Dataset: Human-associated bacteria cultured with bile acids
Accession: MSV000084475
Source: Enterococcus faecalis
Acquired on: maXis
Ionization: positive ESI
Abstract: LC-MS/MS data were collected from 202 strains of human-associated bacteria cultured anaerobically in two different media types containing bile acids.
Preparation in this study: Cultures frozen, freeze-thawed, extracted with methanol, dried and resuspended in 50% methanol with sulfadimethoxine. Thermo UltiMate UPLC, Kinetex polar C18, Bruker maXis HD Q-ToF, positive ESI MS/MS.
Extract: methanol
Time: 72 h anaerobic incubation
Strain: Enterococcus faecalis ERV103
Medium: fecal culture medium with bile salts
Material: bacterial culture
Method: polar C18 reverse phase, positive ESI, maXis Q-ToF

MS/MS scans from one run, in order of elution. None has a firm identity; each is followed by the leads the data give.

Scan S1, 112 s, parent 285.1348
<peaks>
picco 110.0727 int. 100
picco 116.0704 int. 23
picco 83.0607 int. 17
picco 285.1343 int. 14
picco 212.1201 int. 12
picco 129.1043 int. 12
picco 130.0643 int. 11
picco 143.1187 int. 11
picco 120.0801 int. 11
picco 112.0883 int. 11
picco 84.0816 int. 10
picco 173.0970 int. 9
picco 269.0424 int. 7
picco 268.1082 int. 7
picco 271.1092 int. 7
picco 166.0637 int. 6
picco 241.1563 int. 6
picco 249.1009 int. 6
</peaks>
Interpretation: Fragment formulas: 212.1201 C13H14N3+, 116.0704 C5H10NO2+, 112.0883 C5H10N3+, 110.0727 C5H8N3+, 84.0816 C5H10N+, 83.0607 C4H7N2+. Best ion formula, uncertain: C15H17N4O2+. Estimated probability 0.54.

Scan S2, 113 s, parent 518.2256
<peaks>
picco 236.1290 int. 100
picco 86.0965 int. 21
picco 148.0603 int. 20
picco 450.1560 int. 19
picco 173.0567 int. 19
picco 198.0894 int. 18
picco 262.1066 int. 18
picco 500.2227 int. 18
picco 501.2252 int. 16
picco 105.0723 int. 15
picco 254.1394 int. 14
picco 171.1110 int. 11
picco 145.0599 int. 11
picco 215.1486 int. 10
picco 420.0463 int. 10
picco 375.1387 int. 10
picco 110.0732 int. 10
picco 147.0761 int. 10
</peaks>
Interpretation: Small ions: 147.0761 C5H11N2O3+, 86.0965 C5H12N+. Commonly read as 86.0965 (leucine or isoleucine immonium), though other structures fit.

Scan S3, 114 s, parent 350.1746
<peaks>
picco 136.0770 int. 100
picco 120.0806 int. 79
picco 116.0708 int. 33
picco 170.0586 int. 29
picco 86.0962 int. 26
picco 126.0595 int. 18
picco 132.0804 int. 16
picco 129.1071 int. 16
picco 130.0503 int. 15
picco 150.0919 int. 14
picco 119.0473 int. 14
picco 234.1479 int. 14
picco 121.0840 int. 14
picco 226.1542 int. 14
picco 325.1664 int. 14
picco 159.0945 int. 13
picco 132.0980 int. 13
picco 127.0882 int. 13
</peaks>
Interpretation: Best ion formula, uncertain: C14H28N3O5S+. A better scan would help confirm this. Estimated probability 0.85.
Chance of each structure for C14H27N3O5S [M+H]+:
Ser-Leu-Met, CSCCC(NC(=O)C(CC(C)C)NC(=O)C(N)CO)C(=O)O, p=0.12
Leu-Ser-Met, CSCCC(NC(=O)C(CO)NC(=O)C(N)CC(C)C)C(=O)O, p=0.11
Ser-Ile-Met, CCC(C)C(NC(=O)C(N)CO)C(=O)NC(CCSC)C(=O)O, p=0.05
Ile-Ser-Met, CCC(C)C(N)C(=O)NC(CO)C(=O)NC(CCSC)C(=O)O, p=0.03
none of these, p=0.69

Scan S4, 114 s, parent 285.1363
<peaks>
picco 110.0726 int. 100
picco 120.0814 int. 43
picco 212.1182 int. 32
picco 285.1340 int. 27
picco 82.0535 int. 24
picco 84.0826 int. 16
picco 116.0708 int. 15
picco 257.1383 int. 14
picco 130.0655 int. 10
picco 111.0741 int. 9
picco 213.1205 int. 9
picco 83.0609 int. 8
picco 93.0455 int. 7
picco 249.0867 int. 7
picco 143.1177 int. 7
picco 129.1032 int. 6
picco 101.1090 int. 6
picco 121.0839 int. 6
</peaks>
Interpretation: [M+H]+ of C15H16N4O2; a weak lead is CYCLO(-HIS-PHE), O=C1NC(Cc2cnc[nH]2)C(=O)NC1Cc1ccccc1 or something close to it. Estimated probability 0.60.
Chance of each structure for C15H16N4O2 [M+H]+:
CYCLO(-HIS-PHE), O=C1NC(Cc2cnc[nH]2)C(=O)NC1Cc1ccccc1, p=0.60
none of these, p=0.40

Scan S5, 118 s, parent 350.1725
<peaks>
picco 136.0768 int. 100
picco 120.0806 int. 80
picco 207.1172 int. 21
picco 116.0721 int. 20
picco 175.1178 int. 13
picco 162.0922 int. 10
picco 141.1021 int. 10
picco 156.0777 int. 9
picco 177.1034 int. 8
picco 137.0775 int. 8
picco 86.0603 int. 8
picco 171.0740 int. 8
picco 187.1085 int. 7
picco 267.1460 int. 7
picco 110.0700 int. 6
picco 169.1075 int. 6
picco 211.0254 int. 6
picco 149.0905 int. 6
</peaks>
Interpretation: C17H24N3O5+; most likely C17H23N3O5 as [M+H]+. No structure assigned. A better scan would help confirm this. Estimated probability 0.79.
Chance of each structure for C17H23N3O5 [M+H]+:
Tyr-Ala-Pro, CC(NC(=O)C(N)Cc1ccc(O)cc1)C(=O)N1CCCC1C(=O)O, p=0.33
Ala-Tyr-Pro, CC(N)C(=O)NC(Cc1ccc(O)cc1)C(=O)N1CCCC1C(=O)O, p=0.08
none of these, p=0.59

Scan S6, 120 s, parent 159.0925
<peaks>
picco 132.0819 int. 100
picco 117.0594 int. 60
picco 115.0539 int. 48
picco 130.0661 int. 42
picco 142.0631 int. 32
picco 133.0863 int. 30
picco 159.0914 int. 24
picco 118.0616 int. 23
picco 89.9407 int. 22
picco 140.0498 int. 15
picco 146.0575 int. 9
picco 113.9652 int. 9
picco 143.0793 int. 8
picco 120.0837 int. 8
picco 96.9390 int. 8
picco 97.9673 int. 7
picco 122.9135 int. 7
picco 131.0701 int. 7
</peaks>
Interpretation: Losses from the precursor: HCN to 132.0819. C10H11N2+; most likely C10H10N2 as [M+H]+. No structure assigned. A better scan would help confirm this. Estimated probability 0.86.
Chance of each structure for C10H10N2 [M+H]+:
1,2,3,4-tetrahydropyrrolo[2,3-b]indole, c1ccc2c3c([nH]c2c1)NCC3, p=0.23
4-(1H-pyridin-4-ylidene)-1H-pyridine, C1=CC(=C2C=CNC=C2)C=CN1, p=0.06
3-(aziridin-2-yl)-1H-indole, c1ccc2c(C3CN3)c[nH]c2c1, p=0.04
1,2,3,4-tetrahydropyrrolo[3,4-b]indole, c1ccc2c3c([nH]c2c1)CNC3, p=0.04
2-(1H-indol-3-yl)ethanimine, N=CCc1c[nH]c2ccccc12, p=0.03
none of these, p=0.60

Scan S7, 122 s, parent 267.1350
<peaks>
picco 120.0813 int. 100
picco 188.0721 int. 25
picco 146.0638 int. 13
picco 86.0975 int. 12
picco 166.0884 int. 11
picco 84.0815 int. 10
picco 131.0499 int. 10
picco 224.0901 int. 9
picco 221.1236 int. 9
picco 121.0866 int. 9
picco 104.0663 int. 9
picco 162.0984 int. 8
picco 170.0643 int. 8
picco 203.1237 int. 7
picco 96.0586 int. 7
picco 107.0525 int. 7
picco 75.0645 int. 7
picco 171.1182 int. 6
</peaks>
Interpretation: Fragment formulas: 188.0721 C11H10NO2+, 120.0813 C8H10N+. Best ion formula, uncertain: C13H19N2O4+. Estimated probability 0.52.
Chance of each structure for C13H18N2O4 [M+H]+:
H-Thr-Phe-OH, CC(O)C(N)C(=O)NC(Cc1ccccc1)C(=O)O, p=0.07
2-(2-hydroxypropylcarbamoylamino)-3-phenylpropanoic acid, CC(O)CNC(=O)NC(Cc1ccccc1)C(=O)O, p=0.03
none of these, p=0.90

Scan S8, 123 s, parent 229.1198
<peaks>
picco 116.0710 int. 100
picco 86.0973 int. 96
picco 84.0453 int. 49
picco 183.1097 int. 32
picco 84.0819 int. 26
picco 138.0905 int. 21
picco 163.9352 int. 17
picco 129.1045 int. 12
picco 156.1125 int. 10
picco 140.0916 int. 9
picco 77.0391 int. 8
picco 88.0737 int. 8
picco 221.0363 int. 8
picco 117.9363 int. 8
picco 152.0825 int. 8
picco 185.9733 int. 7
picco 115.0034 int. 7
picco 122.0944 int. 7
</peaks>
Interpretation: Ion formula C10H17N2O4+; adduct and structure open. A better scan would help confirm this. Estimated probability 0.97.

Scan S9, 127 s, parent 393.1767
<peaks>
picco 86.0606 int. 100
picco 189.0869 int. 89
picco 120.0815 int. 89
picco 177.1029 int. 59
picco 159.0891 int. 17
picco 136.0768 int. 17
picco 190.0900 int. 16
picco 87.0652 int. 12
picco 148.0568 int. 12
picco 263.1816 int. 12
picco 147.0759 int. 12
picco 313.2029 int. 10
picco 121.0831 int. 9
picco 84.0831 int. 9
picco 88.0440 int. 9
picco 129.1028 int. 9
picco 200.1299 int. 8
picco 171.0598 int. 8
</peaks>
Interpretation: Peaks explained: 189.0869 C7H13N2O4+, 177.1029 C10H13N2O+, 120.0815 C8H10N+, 86.0606 C4H8NO+. Best ion formula, uncertain: C18H25N4O6+. Estimated probability 0.63.

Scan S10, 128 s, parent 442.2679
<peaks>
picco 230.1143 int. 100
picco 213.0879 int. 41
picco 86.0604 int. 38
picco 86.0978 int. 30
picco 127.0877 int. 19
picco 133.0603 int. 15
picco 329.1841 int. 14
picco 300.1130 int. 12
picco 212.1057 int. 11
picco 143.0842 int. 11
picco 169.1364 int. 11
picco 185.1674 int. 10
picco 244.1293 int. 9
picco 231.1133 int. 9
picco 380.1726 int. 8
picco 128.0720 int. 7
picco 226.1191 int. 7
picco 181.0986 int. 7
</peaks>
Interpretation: C20H36N5O6+; most likely C20H35N5O6 as [M+H]+. No structure assigned. A better scan would help confirm this. Estimated probability 0.80.

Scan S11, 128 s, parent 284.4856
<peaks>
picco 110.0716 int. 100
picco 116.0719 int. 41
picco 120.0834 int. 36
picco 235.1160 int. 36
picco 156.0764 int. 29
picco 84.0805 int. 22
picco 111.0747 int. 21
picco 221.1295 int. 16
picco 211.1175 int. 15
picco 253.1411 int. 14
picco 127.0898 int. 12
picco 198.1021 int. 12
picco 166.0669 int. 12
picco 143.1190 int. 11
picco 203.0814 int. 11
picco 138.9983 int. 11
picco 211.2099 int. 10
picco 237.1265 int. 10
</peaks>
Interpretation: Small ions: 84.0805 C5H10N+. Commonly read as 84.0805 (lysine or pipecolate immonium), though other structures fit.

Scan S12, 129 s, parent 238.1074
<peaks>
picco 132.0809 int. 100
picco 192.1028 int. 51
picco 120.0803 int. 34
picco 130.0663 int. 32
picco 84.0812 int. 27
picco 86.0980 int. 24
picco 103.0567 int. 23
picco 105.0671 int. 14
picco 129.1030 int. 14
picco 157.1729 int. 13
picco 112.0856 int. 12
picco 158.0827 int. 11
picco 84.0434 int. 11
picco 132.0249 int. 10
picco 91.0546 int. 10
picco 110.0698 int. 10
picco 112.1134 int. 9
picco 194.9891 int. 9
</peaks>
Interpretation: Losses from the precursor: CH2O2 to 192.1028. Fragments: 192.1028 C11H14NO2+, 132.0809 C9H10N+, 130.0663 C9H8N+, 120.0803 C8H10N+, 86.0980 C5H12N+, 84.0812 C5H10N+. C12H16NO4+; most likely C12H15NO4 as [M+H]+. No structure assigned. Estimated probability 0.81.
Chance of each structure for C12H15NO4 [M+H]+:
2-[(2-methoxyacetyl)amino]-3-phenylpropanoic acid, COCC(=O)NC(Cc1ccccc1)C(=O)O, p=0.20
none of these, p=0.80

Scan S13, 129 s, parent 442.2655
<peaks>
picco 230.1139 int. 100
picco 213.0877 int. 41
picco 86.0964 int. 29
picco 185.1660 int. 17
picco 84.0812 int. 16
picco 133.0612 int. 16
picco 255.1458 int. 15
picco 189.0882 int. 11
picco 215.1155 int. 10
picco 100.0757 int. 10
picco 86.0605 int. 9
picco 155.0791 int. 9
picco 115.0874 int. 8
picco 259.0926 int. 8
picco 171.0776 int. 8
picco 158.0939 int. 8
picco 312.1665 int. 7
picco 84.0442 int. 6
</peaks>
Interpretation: Peaks explained: 230.1139 C9H16N3O4+, 213.0877 C9H13N2O4+, 86.0964 C5H12N+. Best ion formula, uncertain: C20H36N5O6+. Estimated probability 0.54.

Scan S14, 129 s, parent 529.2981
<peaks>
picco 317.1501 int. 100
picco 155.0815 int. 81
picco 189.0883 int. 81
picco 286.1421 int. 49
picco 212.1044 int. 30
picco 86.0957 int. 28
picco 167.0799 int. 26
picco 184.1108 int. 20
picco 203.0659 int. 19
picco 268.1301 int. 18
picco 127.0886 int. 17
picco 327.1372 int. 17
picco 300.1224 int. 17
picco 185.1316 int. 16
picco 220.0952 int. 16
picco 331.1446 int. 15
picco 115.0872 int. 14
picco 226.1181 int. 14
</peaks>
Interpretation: Small ions: 115.0872 C5H11N2O+.

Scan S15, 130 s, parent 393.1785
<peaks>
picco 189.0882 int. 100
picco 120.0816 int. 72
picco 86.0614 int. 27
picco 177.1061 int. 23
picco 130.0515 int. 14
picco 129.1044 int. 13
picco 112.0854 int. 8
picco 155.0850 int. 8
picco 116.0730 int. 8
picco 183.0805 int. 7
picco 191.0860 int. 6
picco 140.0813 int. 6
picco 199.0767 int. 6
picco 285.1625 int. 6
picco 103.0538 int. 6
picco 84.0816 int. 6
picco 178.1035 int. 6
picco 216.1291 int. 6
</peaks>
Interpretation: Best ion formula, uncertain: C18H25N4O6+. A better scan would help confirm this. Estimated probability 0.78.

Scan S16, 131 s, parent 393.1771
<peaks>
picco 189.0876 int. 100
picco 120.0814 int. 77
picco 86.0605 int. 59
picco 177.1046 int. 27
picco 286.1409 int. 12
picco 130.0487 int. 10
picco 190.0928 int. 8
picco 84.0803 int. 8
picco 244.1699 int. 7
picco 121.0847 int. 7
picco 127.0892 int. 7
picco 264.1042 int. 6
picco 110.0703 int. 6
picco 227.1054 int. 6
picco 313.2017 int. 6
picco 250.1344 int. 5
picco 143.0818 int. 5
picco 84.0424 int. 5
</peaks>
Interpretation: Fragment formulas: 189.0876 C7H13N2O4+, 120.0814 C8H10N+, 86.0605 C4H8NO+. Best ion formula, uncertain: C18H25N4O6+. Estimated probability 0.55.

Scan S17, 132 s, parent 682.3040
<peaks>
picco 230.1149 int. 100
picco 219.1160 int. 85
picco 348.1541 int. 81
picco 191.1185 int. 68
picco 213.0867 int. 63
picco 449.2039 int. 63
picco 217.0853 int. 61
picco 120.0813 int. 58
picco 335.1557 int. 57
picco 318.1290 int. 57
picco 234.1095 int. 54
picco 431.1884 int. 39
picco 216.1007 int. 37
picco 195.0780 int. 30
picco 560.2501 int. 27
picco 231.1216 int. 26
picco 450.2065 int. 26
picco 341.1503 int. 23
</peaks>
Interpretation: Small ions: 120.0813 C8H10N+. Commonly read as 120.0813 (phenylalanine immonium), though other structures fit.

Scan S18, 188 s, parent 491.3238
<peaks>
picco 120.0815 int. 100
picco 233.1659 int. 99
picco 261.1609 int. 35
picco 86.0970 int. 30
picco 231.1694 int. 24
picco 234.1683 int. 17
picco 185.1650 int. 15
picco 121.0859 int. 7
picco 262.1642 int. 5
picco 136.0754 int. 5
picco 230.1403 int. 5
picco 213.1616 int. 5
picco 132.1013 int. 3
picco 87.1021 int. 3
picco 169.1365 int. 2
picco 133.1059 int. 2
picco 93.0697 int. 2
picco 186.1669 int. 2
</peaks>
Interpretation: Fragment formulas: 261.1609 C15H21N2O2+, 233.1659 C14H21N2O+, 230.1403 C11H20NO4+, 185.1650 C10H21N2O+, 120.0815 C8H10N+, 86.0970 C5H12N+. [M+H]+ of C26H42N4O5; a weak lead is CCC(C)C(NC(=O)C(NC(=O)C(CC(C)C)NC(=O)C(N)Cc1ccccc1)C(C)C)C(=O)O or something close to it. Estimated probability 0.52.
Chance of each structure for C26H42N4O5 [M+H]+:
CCC(C)C(NC(=O)C(NC(=O)C(CC(C)C)NC(=O)C(N)Cc1ccccc1)C(C)C)C(=O)O, p=0.13
none of these, p=0.87

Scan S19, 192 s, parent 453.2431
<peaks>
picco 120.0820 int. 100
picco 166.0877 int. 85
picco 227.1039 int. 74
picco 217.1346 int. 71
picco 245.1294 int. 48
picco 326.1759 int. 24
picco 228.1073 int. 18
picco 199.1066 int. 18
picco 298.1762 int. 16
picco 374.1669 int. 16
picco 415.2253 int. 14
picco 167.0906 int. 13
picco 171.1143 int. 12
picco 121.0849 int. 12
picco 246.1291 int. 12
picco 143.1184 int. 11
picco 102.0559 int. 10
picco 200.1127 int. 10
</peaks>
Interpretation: Small ions: 120.0820 C8H10N+, 102.0559 C4H8NO2+. Commonly read as 120.0820 (phenylalanine immonium), though other structures fit.

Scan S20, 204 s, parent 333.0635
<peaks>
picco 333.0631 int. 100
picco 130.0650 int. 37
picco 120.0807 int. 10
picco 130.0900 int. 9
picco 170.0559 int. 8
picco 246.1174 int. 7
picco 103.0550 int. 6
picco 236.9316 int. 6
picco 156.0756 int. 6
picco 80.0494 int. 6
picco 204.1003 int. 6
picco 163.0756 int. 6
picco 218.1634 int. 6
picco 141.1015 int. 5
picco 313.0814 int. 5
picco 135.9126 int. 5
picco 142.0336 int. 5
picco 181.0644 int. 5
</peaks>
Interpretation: [M+Na]+ of C12H14N4O4S; probably Sulfadimethoxine, COc1cc(NS(=O)(=O)c2ccc(N)cc2)nc(OC)n1 or a near isomer. Another ion of the same compound would help confirm this. Estimated probability 0.83.

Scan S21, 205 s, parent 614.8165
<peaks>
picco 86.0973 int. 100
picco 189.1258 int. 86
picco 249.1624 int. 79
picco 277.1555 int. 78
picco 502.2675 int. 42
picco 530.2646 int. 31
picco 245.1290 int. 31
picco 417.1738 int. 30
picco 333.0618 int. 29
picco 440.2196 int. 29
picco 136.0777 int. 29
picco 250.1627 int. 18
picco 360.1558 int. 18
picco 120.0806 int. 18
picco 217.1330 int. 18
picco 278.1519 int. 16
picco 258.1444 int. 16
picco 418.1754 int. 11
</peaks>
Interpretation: Small ions: 136.0777 C8H10NO+, 86.0973 C5H12N+. Commonly read as 136.0777 (tyrosine immonium), 86.0973 (leucine or isoleucine immonium), though other structures fit.

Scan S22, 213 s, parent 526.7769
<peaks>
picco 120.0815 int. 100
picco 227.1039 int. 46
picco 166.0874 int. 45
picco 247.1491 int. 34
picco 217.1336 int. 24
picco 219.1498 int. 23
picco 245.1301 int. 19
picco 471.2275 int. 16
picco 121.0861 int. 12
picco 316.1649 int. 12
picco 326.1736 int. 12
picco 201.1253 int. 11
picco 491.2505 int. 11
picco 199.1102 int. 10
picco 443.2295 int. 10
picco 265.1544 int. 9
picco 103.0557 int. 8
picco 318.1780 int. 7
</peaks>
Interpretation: Small ions: 120.0815 C8H10N+, 103.0557 C8H7+. Commonly read as 120.0815 (phenylalanine immonium), though other structures fit.

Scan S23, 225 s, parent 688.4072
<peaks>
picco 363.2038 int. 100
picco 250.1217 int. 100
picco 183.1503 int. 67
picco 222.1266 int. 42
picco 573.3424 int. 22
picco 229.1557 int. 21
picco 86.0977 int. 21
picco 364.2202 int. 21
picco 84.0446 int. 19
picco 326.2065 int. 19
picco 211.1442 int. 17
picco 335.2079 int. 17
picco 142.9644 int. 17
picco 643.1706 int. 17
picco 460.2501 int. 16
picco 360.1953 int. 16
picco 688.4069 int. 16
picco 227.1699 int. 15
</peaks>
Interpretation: Small ions: 86.0977 C5H12N+, 84.0446 C4H6NO+. Commonly read as 86.0977 (leucine or isoleucine immonium), 84.0446 (glutamate or glutamine fragment), though other structures fit.

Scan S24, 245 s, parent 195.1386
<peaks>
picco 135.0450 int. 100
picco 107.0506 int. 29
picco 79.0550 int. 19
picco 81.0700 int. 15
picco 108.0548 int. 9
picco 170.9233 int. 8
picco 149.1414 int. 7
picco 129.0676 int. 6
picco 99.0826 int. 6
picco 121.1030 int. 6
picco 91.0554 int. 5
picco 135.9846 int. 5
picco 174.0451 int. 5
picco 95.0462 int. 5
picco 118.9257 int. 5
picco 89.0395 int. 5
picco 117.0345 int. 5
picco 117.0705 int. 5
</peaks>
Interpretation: Main product ions: 107.0506 C7H7O+, 81.0700 C6H9+, 79.0550 C6H7+. C12H19O2+; most likely C12H18O2 as [M+H]+. No structure assigned. Some main peaks are unassigned, so the spectrum may be mixed.

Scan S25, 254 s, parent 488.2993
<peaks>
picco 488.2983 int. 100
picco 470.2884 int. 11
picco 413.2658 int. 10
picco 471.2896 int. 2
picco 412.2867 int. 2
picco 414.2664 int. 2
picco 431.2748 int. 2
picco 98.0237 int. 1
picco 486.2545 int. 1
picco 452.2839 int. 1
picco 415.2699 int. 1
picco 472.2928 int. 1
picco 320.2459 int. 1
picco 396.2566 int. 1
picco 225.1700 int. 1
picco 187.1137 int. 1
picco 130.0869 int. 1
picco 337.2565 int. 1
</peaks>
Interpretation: Losses from the precursor: H2O to 470.2884. Assigned ions: 470.2884 C26H41NNaO5+, 413.2658 C24H38NaO4+. [M+Na]+ of C26H43NO6; probably glycocholic acid, CC(CCC(=O)NCC(=O)O)C1CCC2C3C(O)CC4CC(O)CCC4(C)C3CC(O)C12C or a near isomer. Estimated probability 0.78.
Chance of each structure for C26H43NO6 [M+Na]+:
glycocholic acid, CC(CCC(=O)NCC(=O)O)C1CCC2C3C(O)CC4CC(O)CCC4(C)C3CC(O)C12C, p=0.37
CC(CCC(=O)NCC(=O)O)C1CCC2C3CC(O)C4CC(O)CCC4(C)C3CC(O)C12C, p=0.11
CC(CCC(=O)NCC(=O)O)C1CCC2C3(O)CCC4CC(O)CCC4(C)C3CC(O)C12C, p=0.05
none of these, p=0.47
